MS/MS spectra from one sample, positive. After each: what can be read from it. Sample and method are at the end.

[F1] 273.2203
dominant: [203.141 [C14H19O+ (loss of C5H10)]; 273.219 [precursor]]
intermediate: [105.068 [C8H9+]; 119.086 [C9H11+]; 123.079 [C8H11O+]; 131.084 [C10H11+]; 141.069 [C11H9+]; 145.101 [C11H13+]; 147.082 [C10H11O+]; 155.084; 169.101; 188.122; 197.134; 217.157 [C15H21O+ (loss of C4H8)]; 271.204]
minor: [121.102 [C9H13+]; 137.094; 156.090; 158.103; 159.116 [C12H15+]; 163.110 [C11H15O+]; 170.111; 172.132; 177.123; 183.117; 211.143; 231.177 [C16H23O+ (loss of C3H6)]; 258.193]
Result: Ion formula probably C19H29O+. Observed at 2.9 min.

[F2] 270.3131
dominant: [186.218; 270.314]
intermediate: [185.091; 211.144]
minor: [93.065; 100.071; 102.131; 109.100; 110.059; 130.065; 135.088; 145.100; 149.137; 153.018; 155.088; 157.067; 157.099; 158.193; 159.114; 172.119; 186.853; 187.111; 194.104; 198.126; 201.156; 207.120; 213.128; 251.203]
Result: Ion formula probably C18H40N+. A better scan would help confirm this. Much of the strong signal is not assigned to this ion. Observed at 2.3 min.

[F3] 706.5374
dominant: [537.483; 565.517 [C36H69O4+]]
intermediate: [538.494 [C37H64NO+]; 563.500; 566.522]
minor: [95.084 [C7H11+]; 151.144; 184.073 [C5H15NO4P+]; 225.227; 239.235 [C16H31O+]; 249.969; 267.270 [C18H35O+]; 282.278 [C18H36NO+]; 299.258 [C18H35O3+]; 310.305; 313.092; 313.273 [C19H37O3+]; 316.018; 319.258; 355.007; 371.194; 399.209; 413.268 [C19H42O7P+]; 455.256; 552.034; 564.495; 565.603; 567.526]
Result: Ion formula probably C38H77NO8P+. Class: Glycerophospholipids. Observed at 3.0 min.

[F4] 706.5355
dominant: [537.481; 565.515 [C36H69O4+]]
intermediate: [538.487; 563.504 [C36H67O4+]; 564.490; 566.521]
minor: [109.102 [C8H13+]; 111.114; 123.125; 126.132; 147.075; 184.073 [C5H15NO4P+]; 193.044; 217.154; 239.233; 253.248; 263.233; 282.277 [C18H36NO+]; 296.297 [C19H38NO+]; 299.253; 313.278; 351.248; 363.241; 375.295; 379.310; 408.270; 423.201; 567.523]
Result: Ion formula probably C38H77NO8P+. Class: Glycerophospholipids. Observed at 2.9 min.

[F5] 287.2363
dominant: [287.236 [precursor]]
intermediate: [107.086 [C8H11+]; 133.100 [C10H13+]; 147.117 [C11H15+]; 161.132 [C12H17+]; 199.148 [C15H19+ (loss of C5H12O)]; 213.164 [C16H21+ (loss of C4H10O)]; 285.219]
minor: [105.071 [C8H9+]; 121.101 [C9H13+]; 135.117 [C10H15+]; 145.101 [C11H13+]; 149.133 [C11H17+]; 157.100 [C12H13+]; 160.120; 161.096 [C11H13O+]; 170.105; 171.117 [C13H15+]; 173.133 [C13H17+]; 177.125; 183.116; 185.131 [C14H17+]; 187.146 [C14H19+]; 189.167; 227.179 [C17H23+ (loss of C3H8O)]; 231.172; 269.225 [C20H29+ (loss of H2O)]; 270.233]
Result: Ion formula C20H31O+; adduct and structure open. Observed at 2.9 min.

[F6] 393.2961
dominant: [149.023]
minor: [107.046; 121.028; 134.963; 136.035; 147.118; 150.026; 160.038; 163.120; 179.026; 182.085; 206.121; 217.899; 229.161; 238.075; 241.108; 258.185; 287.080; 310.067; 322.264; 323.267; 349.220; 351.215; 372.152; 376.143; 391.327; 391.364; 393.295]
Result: Ion formula probably C22H42NaO4+. A better scan would help confirm this. Observed at 3.0 min.

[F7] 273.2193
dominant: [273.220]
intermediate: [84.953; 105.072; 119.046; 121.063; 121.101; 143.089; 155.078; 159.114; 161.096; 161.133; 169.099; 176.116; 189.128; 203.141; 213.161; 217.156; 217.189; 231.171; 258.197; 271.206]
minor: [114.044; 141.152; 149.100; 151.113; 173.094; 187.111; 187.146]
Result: Ion formula probably C19H29O+. A better scan would help confirm this. Much of the strong signal is not assigned to this ion. Observed at 2.8 min.

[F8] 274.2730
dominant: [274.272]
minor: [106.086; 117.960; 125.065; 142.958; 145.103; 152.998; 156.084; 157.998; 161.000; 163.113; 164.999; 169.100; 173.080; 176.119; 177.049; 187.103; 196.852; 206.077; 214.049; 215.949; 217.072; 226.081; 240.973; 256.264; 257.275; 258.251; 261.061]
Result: Ion formula probably C16H36NO2+. Observed at 2.0 min.

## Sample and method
Mass spectrometer: maXis
Sample: run type: blank
Dataset: Cave Bacteria Metabolic Profiling
